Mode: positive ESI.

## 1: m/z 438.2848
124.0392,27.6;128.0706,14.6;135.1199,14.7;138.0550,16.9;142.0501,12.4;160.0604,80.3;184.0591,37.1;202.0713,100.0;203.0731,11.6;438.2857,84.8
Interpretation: Best ion formula, uncertain: C24H40NO6+. Eluted at 7.7 min.
Peak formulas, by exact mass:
124.0392 C6H6NO2+
128.0706 C6H10NO2+
138.0550 C7H8NO2+
142.0501 C6H8NO3+
160.0604 C6H10NO4+
184.0591 C8H10NO4+
202.0713 C8H12NO5+
438.2857 C24H40NO6+ precursor

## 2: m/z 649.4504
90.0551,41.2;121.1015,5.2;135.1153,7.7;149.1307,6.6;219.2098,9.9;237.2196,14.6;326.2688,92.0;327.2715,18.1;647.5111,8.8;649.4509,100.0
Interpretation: By mass alone: 121.1015 C9H13+, 90.0551 C3H8NO2+. Eluted at 7.8 min.

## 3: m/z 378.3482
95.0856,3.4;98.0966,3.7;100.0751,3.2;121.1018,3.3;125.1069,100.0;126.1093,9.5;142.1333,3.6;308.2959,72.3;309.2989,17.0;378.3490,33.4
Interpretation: Ion C23H44N3O+, likely [M+H]+ of C23H43N3O; structure open. This scan alone may not settle the call. Eluted at 7.8 min.
Chance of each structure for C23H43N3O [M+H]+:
histamine-C18:0, CCCCCCCCCCCCCCCCCC(=O)NCCc1ncc[nH]1, p=0.24
something else, p=0.76
Peak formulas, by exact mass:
125.1069 C7H13N2+
378.3490 C23H44N3O+ precursor

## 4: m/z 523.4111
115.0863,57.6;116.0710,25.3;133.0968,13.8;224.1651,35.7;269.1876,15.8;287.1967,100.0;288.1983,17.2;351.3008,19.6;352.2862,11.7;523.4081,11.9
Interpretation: By mass alone: 133.0968 C5H13N2O2+, 116.0710 C5H10NO2+, 115.0863 C5H11N2O+. Eluted at 7.9 min.

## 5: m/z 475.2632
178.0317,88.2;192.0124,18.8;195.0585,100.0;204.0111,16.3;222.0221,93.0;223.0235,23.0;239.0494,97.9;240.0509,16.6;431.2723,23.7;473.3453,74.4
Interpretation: Losses from the precursor: CO2 to 431.2723. Eluted at 7.9 min.

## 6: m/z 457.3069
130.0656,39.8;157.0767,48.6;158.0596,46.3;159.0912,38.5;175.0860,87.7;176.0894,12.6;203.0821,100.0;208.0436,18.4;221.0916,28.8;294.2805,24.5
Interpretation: Best ion formula, uncertain: C27H41N2O4+. Eluted at 8.0 min.
Peak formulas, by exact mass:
130.0656 C9H8N+
157.0767 C10H9N2+
158.0596 C10H8NO+
159.0912 C10H11N2+
175.0860 C10H11N2O+
221.0916 C11H13N2O3+

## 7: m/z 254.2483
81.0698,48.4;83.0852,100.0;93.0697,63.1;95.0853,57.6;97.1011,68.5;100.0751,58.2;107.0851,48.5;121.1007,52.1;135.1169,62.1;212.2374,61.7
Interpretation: Ion C16H32NO+, likely [M+H]+ of C16H31NO; structure open. Eluted at 8.0 min.
Peak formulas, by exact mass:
81.0698 C6H9+
83.0852 C6H11+
93.0697 C7H9+
95.0853 C7H11+
97.1011 C7H13+
100.0751 C5H10NO+
107.0851 C8H11+
121.1007 C9H13+
135.1169 C10H15+
212.2374 C14H30N+ (loss of C2H2O)

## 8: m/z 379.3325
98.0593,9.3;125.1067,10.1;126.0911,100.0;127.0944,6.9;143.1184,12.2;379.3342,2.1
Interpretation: Best ion formula, uncertain: C23H43N2O2+. Eluted at 8.0 min.
Peak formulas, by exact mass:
98.0593 C5H8NO+
125.1067 C7H13N2+
126.0911 C7H12NO+
143.1184 C7H15N2O+
379.3342 C23H43N2O2+ precursor

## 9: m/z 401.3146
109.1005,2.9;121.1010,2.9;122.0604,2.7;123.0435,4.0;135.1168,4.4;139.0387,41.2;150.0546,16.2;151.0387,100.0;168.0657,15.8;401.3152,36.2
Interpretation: By mass alone: 168.0657 C8H10NO3+, 139.0387 C7H7O3+. Eluted at 8.0 min.

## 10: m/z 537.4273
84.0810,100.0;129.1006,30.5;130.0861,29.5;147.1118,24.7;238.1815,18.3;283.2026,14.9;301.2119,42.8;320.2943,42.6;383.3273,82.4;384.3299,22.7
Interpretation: Ion C31H57N2O5+, likely [M+H]+ of C31H56N2O5; structure open. Eluted at 8.0 min.
Peak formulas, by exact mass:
84.0810 C5H10N+
130.0861 C6H12NO2+
147.1118 C6H15N2O2+
301.2119 C15H29N2O4+
320.2943 C21H38NO+
383.3273 C22H43N2O3+

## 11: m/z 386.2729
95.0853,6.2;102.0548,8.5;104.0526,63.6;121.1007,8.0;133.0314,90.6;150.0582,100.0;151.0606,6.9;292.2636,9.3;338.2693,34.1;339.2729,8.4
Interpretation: Likely the lipid FA 16:1 amide of methionine (C21H39NO3S, [M+H]+). Eluted at 8.1 min.
Peak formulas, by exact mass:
95.0853 C7H11+
102.0548 C4H8NO2+
104.0526 C4H10NS+
121.1007 C9H13+
133.0314 C5H9O2S+
150.0582 C5H12NO2S+
292.2636 C19H34NO+ (loss of C2H6O2S)
338.2693 C20H36NO3+ (loss of CH4S)

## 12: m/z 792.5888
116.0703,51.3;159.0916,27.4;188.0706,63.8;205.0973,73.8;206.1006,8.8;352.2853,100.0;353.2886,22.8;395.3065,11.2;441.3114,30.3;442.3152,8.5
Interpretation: By mass alone: 159.0916 C10H11N2+, 116.0703 C5H10NO2+. Commonly read as 159.0916 (tryptophan immonium), though other structures fit. Eluted at 8.2 min.

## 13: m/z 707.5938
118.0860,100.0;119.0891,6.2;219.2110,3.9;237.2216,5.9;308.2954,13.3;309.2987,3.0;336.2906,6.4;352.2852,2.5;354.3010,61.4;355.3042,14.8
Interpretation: Best ion formula, uncertain: C42H79N2O6+. Eluted at 8.2 min.
Peak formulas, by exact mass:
118.0860 C5H12NO2+
237.2216 C16H29O+
354.3010 C24H38N2+•

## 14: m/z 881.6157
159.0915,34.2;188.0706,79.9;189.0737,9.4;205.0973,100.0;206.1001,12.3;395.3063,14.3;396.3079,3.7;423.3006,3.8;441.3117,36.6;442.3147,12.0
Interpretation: Ion C54H81N4O6+, likely [2M+H]+ of C27H40N2O3; structure open. Another ion of the same compound would help confirm this. Eluted at 8.2 min.
Peak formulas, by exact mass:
159.0915 C10H11N2+
188.0706 C11H10NO2+
205.0973 C11H13N2O2+
395.3063 C26H39N2O+
441.3117 C27H41N2O3+

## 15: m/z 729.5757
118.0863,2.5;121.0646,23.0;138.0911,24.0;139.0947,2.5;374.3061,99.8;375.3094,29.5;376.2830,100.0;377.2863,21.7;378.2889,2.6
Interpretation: Best ion formula, uncertain: C42H78N2NaO6+. Another ion of the same compound would help confirm this. Eluted at 8.2 min.

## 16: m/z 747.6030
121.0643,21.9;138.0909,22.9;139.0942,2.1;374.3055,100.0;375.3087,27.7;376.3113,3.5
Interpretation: Possibly a dimer of the ion at 374.3055. By mass alone: 138.0909 C8H12NO+, 121.0643 C8H9O+. Ranked ion formulas (unconfirmed): C41H84N2O7P+ (90% of fragment height). Eluted at 8.3 min.

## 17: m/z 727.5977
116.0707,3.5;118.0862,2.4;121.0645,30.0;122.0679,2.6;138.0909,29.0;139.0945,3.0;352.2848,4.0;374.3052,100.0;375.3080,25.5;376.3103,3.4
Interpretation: By mass alone: 138.0909 C8H12NO+, 121.0645 C8H9O+. Eluted at 8.3 min.

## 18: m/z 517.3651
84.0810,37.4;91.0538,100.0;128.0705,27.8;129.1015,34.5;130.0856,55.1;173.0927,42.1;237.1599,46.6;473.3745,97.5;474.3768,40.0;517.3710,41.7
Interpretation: Losses from the precursor: CO2 to 473.3745. By mass alone: 128.0705 C6H10NO2+, 91.0538 C7H7+, 84.0810 C5H10N+. Commonly read as 91.0538 (benzyl or tropylium), 84.0810 (lysine or pipecolate immonium), though other structures fit. Eluted at 8.3 min.

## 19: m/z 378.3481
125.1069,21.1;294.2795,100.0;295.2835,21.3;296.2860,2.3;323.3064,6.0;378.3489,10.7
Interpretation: Ranked ion formulas (unconfirmed): C23H44N3O+ (61% of fragment height). If right, neutral C23H43N3O, [M+H]+. Assuming C23H44N3O+: peaks explained: 294.2795 C19H36NO+, 125.1069 C7H13N2+. Eluted at 8.4 min.

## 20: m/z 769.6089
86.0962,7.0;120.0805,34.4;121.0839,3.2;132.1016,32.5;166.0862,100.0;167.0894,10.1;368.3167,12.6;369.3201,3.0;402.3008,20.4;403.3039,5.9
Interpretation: By mass alone: 166.0862 C9H12NO2+, 132.1016 C6H14NO2+, 120.0805 C8H10N+, 86.0962 C5H12N+. Commonly read as 120.0805 (phenylalanine immonium), though other structures fit. Eluted at 8.4 min.

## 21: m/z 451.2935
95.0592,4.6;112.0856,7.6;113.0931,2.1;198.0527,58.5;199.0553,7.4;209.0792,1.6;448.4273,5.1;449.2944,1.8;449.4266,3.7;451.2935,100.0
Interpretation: Best ion formula, uncertain: C26H40N2NaO3+. Another ion of the same compound would help confirm this. Eluted at 8.5 min.
Peak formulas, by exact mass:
95.0592 C5H7N2+
198.0527 C10H9NNaO2+
451.2935 C26H40N2NaO3+ precursor

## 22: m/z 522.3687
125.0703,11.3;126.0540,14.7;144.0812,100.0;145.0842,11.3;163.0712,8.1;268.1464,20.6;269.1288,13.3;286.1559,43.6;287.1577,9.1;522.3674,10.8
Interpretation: By mass alone: 125.0703 C6H9N2O+. Eluted at 8.5 min.

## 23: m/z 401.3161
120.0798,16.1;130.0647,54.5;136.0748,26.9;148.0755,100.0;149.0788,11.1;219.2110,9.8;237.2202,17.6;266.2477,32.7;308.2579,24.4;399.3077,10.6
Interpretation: Best ion formula, uncertain: C25H41N2O2+. Eluted at 8.6 min.
Chance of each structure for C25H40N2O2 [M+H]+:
CCCCCCC=CCCCCCCCC(=O)NCCC(=O)c1ccccc1N (in silico), p=0.22
something else, p=0.78
Peak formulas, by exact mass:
120.0798 C8H10N+
130.0647 C9H8N+
136.0748 C8H10NO+
148.0755 C9H10NO+
219.2110 C16H27+
237.2202 C16H29O+
266.2477 C17H32NO+
308.2579 C19H34NO2+ (loss of C6H7N)

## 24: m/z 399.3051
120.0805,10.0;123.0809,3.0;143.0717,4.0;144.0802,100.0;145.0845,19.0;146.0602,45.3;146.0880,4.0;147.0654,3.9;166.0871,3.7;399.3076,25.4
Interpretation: By mass alone: 144.0802 C10H10N+, 120.0805 C8H10N+. Eluted at 8.7 min.

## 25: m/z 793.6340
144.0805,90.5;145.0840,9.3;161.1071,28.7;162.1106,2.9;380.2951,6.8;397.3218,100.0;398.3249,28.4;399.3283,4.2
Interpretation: Possibly a dimer of the ion at 397.3218. By mass alone: 161.1071 C10H13N2+, 144.0805 C10H10N+. Eluted at 8.7 min.

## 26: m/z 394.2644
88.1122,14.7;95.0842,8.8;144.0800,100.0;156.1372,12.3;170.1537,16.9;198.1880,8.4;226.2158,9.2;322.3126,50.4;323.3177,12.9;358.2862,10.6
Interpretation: Losses from the precursor: HCl to 358.2862. By mass alone: 170.1537 C10H20NO+, 144.0800 C10H10N+, 88.1122 C5H14N+. Eluted at 9.0 min.

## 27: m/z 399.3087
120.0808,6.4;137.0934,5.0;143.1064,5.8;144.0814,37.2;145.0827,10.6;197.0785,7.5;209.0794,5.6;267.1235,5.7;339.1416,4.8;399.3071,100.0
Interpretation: By mass alone: 143.1064 C8H15O2+, 120.0808 C8H10N+. Commonly read as 120.0808 (phenylalanine immonium), though other structures fit. Eluted at 9.2 min.

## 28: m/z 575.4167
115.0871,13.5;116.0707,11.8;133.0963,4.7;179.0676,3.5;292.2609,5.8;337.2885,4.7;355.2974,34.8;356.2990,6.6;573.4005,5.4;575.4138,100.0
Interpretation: By mass alone: 133.0963 C5H13N2O2+, 116.0707 C5H10NO2+. Eluted at 9.5 min.

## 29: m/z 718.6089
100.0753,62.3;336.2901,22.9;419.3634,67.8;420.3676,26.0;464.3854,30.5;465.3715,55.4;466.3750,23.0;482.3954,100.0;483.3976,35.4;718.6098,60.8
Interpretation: By mass alone: 100.0753 C5H10NO+. Eluted at 9.8 min.

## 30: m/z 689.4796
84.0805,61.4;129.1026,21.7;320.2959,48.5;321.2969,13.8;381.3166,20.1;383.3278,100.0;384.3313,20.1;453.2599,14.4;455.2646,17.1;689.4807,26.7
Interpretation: By mass alone: 84.0805 C5H10N+. Commonly read as 84.0805 (lysine or pipecolate immonium), though other structures fit. Eluted at 10.0 min.

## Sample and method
Mass spectrometer: maXis
Preparation in this study: Fatty acids chemically coupled to amines; crude mixtures analysed by LC-MS/MS on a Bruker maXis Q-ToF in positive mode, Kinetex polar C18 column, water/acetonitrile with 0.1% formic acid gradient.
Run type: standard
Material: synthetic N-acyl amide mixture from C16:1 fatty acid
Method: LC-MS/MS positive mode, maXis Q-ToF
Data set: Synthetic mixtures of acyl amides
